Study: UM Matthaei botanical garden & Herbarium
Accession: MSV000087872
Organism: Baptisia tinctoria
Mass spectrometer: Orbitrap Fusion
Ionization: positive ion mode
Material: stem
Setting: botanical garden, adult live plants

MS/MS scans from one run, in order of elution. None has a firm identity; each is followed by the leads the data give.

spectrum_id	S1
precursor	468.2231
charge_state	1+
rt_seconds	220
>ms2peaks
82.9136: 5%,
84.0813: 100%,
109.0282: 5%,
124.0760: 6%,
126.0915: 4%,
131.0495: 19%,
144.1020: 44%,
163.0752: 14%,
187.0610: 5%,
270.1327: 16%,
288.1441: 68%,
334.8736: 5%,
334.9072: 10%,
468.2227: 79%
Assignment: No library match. No confident formula. Fragments with one fitting formula: 144.1020 C7H14NO2+, 124.0760 C7H10NO+, 84.0813 C5H10N+. Often a marker: 84.0813 (lysine or pipecolate immonium); isomers are possible.

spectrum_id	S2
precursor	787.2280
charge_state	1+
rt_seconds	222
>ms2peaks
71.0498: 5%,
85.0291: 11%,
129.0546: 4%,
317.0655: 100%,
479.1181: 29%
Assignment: [M+H]+ of C34H42O21; a weak lead is COc1cc(-c2oc3cc(OC4OC(COC5OC(C)C(O)C(O)C5O)C(O)C(O)C4O)cc(O)c3c(=O)c2OC2OC(CO)C(O)C(O)C2O)ccc1O or something close to it. Likely class: Flavonoids.
Fragment ions: 71.0498 C4H7O+; 85.0291 C4H5O2+; 317.0655 C16H13O7+; 479.1181 C22H23O12+
Possible structures for C34H42O21 [M+H]+ (probability): COc1cc(-c2oc3cc(OC4OC(CO)C(O)C(O)C4O)cc(O)c3c(=O)c2OC2OC(COC3OC(C)C(O)C(O)C3O)C(O)C(O)C2O)ccc1O (12%); COc1cc(-c2oc3cc(OC4OC(CO)C(O)C(O)C4O)cc(O)c3c(=O)c2OC2OC(CO)C(O)C(O)C2OC2OC(C)C(O)C(O)C2O)ccc1O (6%); COc1cc(-c2oc3cc(OC4OC(COC5OC(C)C(O)C(O)C5O)C(O)C(O)C4O)cc(O)c3c(=O)c2OC2OC(CO)C(O)C(O)C2O)ccc1O (5%); COc1ccc(-c2oc3cc(OC4OC(CO)C(O)C(O)C4O)cc(O)c3c(=O)c2OC2OC(COC3OC(C)C(O)C(O)C3O)C(O)C(O)C2O)cc1O (5%); not listed (72%)

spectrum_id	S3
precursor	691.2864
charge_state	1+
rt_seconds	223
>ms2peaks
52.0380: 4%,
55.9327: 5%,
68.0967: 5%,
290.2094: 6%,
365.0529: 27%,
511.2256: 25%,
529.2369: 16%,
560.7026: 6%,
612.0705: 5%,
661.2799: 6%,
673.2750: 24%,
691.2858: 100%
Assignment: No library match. Formula candidates: C37H43N2O11+ 0.59. Top candidate: [M+H]+ of C37H42N2O11. Assuming C37H43N2O11+: fragments: 673.2750 C37H41N2O10+, 529.2369 C36H33O4+, 511.2256 C36H31O3+. Losses from the precursor: H2O to 673.2750.

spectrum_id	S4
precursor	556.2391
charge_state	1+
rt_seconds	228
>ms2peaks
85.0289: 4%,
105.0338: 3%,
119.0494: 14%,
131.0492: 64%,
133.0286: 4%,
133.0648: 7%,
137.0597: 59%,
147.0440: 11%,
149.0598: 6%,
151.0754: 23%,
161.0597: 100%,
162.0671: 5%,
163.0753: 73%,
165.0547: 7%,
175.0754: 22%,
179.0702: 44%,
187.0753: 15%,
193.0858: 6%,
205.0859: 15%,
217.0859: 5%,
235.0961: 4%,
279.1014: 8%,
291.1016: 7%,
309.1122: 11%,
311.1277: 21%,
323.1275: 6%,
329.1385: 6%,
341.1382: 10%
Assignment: [M+NH4]+ of C26H34O12; a weak lead is COc1cc(C(OC2OC(CO)C(O)C(O)C2O)C(CO)Oc2ccc(C=CCO)cc2OC)ccc1O or something close to it.
Fragment ions: 85.0289 C4H5O2+; 119.0494 C8H7O+; 131.0492 C9H7O+; 133.0648 C9H9O+; 137.0597 C8H9O2+; 147.0440 C9H7O2+; 149.0598 C9H9O2+; 151.0754 C9H11O2+; 161.0597 C10H9O2+; 163.0753 C10H11O2+; 165.0547 C9H9O3+; 175.0754 C11H11O2+; 179.0702 C10H11O3+; 187.0753 C12H11O2+; 193.0858 C11H13O3+; 205.0859 C12H13O3+; 217.0859 C13H13O3+; 235.0961 C13H15O4+; 279.1014 C18H15O3+; 291.1016 C19H15O3+; 329.1385 C19H21O5+
Possible structures for C26H34O12 [M+NH4]+ (probability): Citrusin A, COc1cc(C=CCO)ccc1OC(CO)C(O)c1ccc(OC2OC(CO)C(O)C(O)C2O)c(OC)c1 (30%); COc1ccc(C(OC2OC(CO)C(O)C(O)C2O)C(CO)Oc2ccc(C=CCO)cc2OC)cc1O (13%); COc1cc(C(OC2OC(CO)C(O)C(O)C2O)C(CO)Oc2ccc(C=CCO)cc2OC)ccc1O (11%); COc1cc(C(O)C(CO)Oc2ccc(C=CCOC3OC(CO)C(O)C(O)C3O)cc2OC)ccc1O (7%); COc1cc(C(O)C(COC2OC(CO)C(O)C(O)C2O)Oc2ccc(C=CCO)cc2OC)ccc1O (7%); not listed (32%)

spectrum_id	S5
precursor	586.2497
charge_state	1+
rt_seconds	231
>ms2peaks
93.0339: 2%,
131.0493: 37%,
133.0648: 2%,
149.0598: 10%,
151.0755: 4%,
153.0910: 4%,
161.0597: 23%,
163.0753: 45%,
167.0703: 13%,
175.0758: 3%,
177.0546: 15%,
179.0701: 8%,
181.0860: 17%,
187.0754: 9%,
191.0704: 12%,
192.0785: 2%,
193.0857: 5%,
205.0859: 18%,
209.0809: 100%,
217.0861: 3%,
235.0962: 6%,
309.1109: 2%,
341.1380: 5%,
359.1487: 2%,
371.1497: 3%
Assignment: [M+NH4]+ of C27H36O13; a weak lead is COc1cc(C=CCO)ccc1OC(CO)C(OC1OC(CO)C(O)C(O)C1O)c1cc(OC)c(O)c(OC)c1 or something close to it.
Fragment ions: 131.0493 C9H7O+; 149.0598 C9H9O2+; 153.0910 C9H13O2+; 161.0597 C10H9O2+; 163.0753 C10H11O2+; 167.0703 C9H11O3+; 177.0546 C10H9O3+; 179.0701 C10H11O3+; 181.0860 C10H13O3+; 187.0754 C12H11O2+; 191.0704 C11H11O3+; 193.0857 C11H13O3+; 205.0859 C12H13O3+; 209.0809 C11H13O4+; 235.0962 C13H15O4+
Possible structures for C27H36O13 [M+NH4]+ (probability): COc1cc(C=CCO)ccc1OC(CO)C(OC1OC(CO)C(O)C(O)C1O)c1cc(OC)c(O)c(OC)c1 (15%); COc1cc(C=CCO)ccc1OC(CO)C(O)c1cc(OC)c(OC2OC(CO)C(O)C(O)C2O)c(OC)c1 (7%); Guaiacylglycerol beta-sinapyl ether 7-O-glucoside, COc1cc(C(OC2OC(CO)C(O)C(O)C2O)C(CO)Oc2c(OC)cc(C=CCO)cc2OC)ccc1O (4%); Citrusin B, COc1cc(C(O)C(CO)Oc2c(OC)cc(C=CCO)cc2OC)ccc1OC1OC(CO)C(O)C(O)C1O (3%); not listed (71%)

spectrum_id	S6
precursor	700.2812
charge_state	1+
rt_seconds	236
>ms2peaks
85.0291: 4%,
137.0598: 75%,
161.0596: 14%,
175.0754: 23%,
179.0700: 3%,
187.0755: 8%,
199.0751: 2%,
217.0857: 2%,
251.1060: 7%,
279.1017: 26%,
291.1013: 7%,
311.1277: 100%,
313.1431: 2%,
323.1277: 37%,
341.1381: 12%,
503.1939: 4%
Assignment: [M+NH4]+ of C32H42O16; a weak lead is COc1cc(C2Oc3c(OC)cc(C=CCOC4OC(CO)C(O)C(O)C4O)cc3C2CO)ccc1OC1OC(CO)C(O)C(O)C1O or something close to it. Likely class: 2-arylbenzofuran flavonoids.
Fragment ions: 137.0598 C8H9O2+; 161.0596 C10H9O2+; 175.0754 C11H11O2+; 187.0755 C12H11O2+; 251.1060 C17H15O2+; 279.1017 C18H15O3+; 291.1013 C19H15O3+; 311.1277 C19H19O4+; 323.1277 C20H19O4+; 341.1381 C20H21O5+

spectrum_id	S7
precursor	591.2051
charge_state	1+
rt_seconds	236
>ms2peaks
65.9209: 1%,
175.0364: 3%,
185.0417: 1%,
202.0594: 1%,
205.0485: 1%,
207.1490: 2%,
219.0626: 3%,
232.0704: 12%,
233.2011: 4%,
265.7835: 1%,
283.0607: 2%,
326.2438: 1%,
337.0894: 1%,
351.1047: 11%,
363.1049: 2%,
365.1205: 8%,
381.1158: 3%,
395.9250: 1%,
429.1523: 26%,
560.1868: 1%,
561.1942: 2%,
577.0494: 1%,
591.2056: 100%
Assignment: [M+Na]+ of C27H36O13; a weak lead is Citrusin B, COc1cc(C(O)C(CO)Oc2c(OC)cc(C=CCO)cc2OC)ccc1OC1OC(CO)C(O)C(O)C1O or something close to it. Likely class: Lignan glycosides.
Fragment ions: 175.0364 C8H8NaO3+; 219.0626 C10H12NaO4+; 232.0704 C11H13NaO4+•; 283.0607 C16H11O5+; 351.1047 C15H20NaO8+; 363.1049 C16H20NaO8+; 365.1205 C16H22NaO8+; 381.1158 C16H22NaO9+; 429.1523 C21H26NaO8+; 561.1942 C26H34NaO12+ loss of CH2O; 591.2056 C27H36NaO13+ precursor
Possible structures for C27H36O13 [M+Na]+ (probability): Citrusin B, COc1cc(C(O)C(CO)Oc2c(OC)cc(C=CCO)cc2OC)ccc1OC1OC(CO)C(O)C(O)C1O (60%); not listed (40%)

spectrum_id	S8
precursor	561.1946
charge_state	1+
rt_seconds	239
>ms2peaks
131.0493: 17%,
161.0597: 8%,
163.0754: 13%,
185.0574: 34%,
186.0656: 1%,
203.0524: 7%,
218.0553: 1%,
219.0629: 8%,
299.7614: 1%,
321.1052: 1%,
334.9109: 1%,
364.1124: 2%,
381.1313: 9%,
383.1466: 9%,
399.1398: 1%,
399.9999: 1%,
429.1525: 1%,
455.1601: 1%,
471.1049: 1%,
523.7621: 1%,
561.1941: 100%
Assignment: [M+Na]+ of C26H34O12; a weak lead is COc1cc(C(O)C(CO)Oc2ccc(C=CCOC3OC(CO)C(O)C(O)C3O)cc2OC)ccc1O or something close to it.
Fragment ions: 131.0493 C9H7O+; 161.0597 C10H9O2+; 163.0754 C10H11O2+; 185.0574 C10H10NaO2+; 203.0524 C6H12NaO6+; 219.0629 C10H12NaO4+; 381.1313 C20H22NaO6+; 383.1466 C20H24NaO6+; 561.1941 C26H34NaO12+ precursor
Possible structures for C26H34O12 [M+Na]+ (probability): COc1cc(C(O)C(CO)Oc2ccc(C=CCOC3OC(CO)C(O)C(O)C3O)cc2OC)ccc1O (14%); COc1cc(C(OC2OC(CO)C(O)C(O)C2O)C(CO)Oc2ccc(C=CCO)cc2OC)ccc1O (5%); not listed (81%)
